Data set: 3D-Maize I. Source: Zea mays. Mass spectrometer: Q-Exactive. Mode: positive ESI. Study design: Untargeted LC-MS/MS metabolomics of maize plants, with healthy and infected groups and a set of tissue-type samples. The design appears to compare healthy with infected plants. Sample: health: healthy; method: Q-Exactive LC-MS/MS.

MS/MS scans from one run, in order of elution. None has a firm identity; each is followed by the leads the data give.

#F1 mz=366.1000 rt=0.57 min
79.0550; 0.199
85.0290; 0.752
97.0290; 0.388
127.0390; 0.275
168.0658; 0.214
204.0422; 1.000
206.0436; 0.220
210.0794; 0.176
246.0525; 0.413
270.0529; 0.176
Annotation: By mass alone: 97.0290 C5H5O2+, 85.0290 C4H5O2+, 79.0550 C6H7+. Formula: undetermined. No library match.

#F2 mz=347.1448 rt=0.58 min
79.0548; 0.534 (C6H7+)
85.0290; 0.220 (C4H5O2+)
97.0289; 0.101 (C5H5O2+)
127.0407; 0.088
145.0514; 0.086
150.0550; 1.000 (C8H8NO2+ loss of C6H15NO6)
151.0584; 0.106
152.0709; 0.057 (C8H10NO2+ loss of C6H13NO6)
168.0655; 0.316 (C8H10NO3+ loss of C6H13NO5)
330.1178; 0.069 (C14H20NO8+ loss of NH3)
Annotation: Likely formula C14H19NO8 ([M+NH4]+, ion C14H23N2O8+). Confidence 0.77.

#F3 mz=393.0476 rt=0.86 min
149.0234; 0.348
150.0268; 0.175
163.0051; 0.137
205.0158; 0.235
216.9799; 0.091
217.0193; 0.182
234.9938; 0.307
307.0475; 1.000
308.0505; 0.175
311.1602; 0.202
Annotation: Precursor loses C3H2O3 to 307.0475. Formula: undetermined. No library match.

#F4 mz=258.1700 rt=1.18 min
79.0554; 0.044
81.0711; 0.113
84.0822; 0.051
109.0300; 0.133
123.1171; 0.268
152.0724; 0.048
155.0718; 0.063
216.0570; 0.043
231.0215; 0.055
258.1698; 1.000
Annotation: Formula: undetermined. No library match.

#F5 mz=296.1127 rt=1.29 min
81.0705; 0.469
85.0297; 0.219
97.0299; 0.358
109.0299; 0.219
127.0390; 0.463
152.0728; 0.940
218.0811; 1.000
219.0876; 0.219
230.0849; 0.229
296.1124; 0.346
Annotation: Ion formula probably C14H18NO6+.

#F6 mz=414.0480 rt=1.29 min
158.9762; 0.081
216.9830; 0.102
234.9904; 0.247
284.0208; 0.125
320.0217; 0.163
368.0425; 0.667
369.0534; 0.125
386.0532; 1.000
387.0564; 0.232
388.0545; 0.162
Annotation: Precursor loses CO to 386.0532, CH2O2 to 368.0425. Formula: undetermined. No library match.

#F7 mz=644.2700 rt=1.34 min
85.0298; 0.167
127.0405; 0.102
152.0706; 0.720 (C8H10NO2+)
194.0813; 0.199 (C10H12NO3+)
314.1233; 0.800 (C14H20NO7+)
315.1272; 0.146
332.0807; 0.197 (C19H12N2O4+•)
333.0972; 1.000 (C17H17O7+)
336.1054; 0.437 (C11H18N3O9+)
370.0875; 0.106 (C14H16N3O9+)
Annotation: Ion formula probably C28H42N3O14+. This ion alone may not settle the call. Confidence 0.62.

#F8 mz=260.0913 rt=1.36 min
79.0554; 0.127 (C6H7+ loss of C8H7NO4)
81.0346; 0.198 (C5H5O+ loss of C9H9NO3)
81.0713; 0.299
109.0291; 0.539 (C6H5O2+ loss of C8H9NO2)
111.0451; 0.131 (C6H7O2+ loss of C8H7NO2)
152.0722; 0.243
155.0708; 0.733 (C8H11O3+ loss of C6H3NO)
173.0827; 0.115
226.0408; 0.114
260.0917; 1.000 (C14H14NO4+ precursor)
Annotation: Ion formula probably C14H14NO4+. Confidence 0.59.

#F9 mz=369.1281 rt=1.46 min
85.0298; 0.100
132.0445; 0.225 (C8H6NO+)
146.0601; 1.000 (C9H8NO+)
147.0654; 0.102
174.0548; 0.416 (C10H8NO2+ loss of C6H13NO6)
189.0658; 0.925 (C10H9N2O2+ loss of C6H12O6)
190.0723; 0.101 (C7H12NO5+ loss of C9H9NO3)
207.0770; 0.332 (C10H11N2O3+ loss of C6H10O5)
Annotation: Likely formula C16H20N2O8 ([M+H]+, ion C16H21N2O8+). Confidence 0.75.

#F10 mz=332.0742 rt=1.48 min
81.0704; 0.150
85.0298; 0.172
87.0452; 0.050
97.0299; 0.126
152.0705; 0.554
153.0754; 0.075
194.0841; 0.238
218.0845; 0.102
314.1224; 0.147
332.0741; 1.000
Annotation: Ion formula C14H15NNaO7+; adduct and structure open. This ion alone may not settle the call.

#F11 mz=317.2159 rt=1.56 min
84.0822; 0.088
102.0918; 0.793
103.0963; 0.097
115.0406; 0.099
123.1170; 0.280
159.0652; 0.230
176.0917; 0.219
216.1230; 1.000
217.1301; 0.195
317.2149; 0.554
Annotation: By mass alone: 102.0918 C5H12NO+. Formula: undetermined. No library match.

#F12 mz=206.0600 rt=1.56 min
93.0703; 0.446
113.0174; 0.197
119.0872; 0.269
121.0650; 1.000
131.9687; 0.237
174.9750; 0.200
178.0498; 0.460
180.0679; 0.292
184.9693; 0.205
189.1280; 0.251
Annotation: By mass alone: 93.0703 C7H9+. Formula: undetermined. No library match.

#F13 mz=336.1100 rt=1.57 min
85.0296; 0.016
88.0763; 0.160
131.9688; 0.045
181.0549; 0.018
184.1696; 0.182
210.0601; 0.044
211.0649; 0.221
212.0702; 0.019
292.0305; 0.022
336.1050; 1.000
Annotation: By mass alone: 88.0763 C4H10NO+. Formula candidates: C13H22NO7S+, score 0.11. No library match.

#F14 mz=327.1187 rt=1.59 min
85.0290; 0.401 (C4H5O2+)
97.0299; 0.299
127.0389; 0.136 (C6H7O3+)
145.0515; 0.143
148.0393; 0.376 (C8H6NO2+ loss of C6H13NO5)
172.0394; 0.152 (C10H6NO2+ loss of C4H13NO5)
190.0498; 1.000 (C10H8NO3+ loss of C4H11NO4)
191.0536; 0.124
214.0499; 0.405 (C12H8NO3+ loss of C2H11NO4)
256.0604; 0.144 (C14H10NO4+ loss of H9NO3)
Annotation: Tentatively O=C1c2ccccc2C(=O)N1C1OC(CO)C(O)C(O)C1O or a related isomer (C14H15NO7, [M+NH4]+). Confidence 0.52.
Possible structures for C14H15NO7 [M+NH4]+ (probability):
- O=C1c2ccccc2C(=O)N1C1OC(CO)C(O)C(O)C1O 0.39
- O=C1c2ccccc2C(=O)N1CC1OC(O)C(O)C(O)C1O 0.08
- O=C1c2ccccc2C(=O)N1C1C(O)OC(CO)C(O)C1O 0.05
- none of these 0.48

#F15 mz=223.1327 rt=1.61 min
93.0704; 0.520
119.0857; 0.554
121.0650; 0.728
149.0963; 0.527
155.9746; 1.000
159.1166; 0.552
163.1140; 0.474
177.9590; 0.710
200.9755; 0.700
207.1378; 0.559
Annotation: Ion formula C13H19O3+; adduct and structure open. This scan alone may not settle the call.
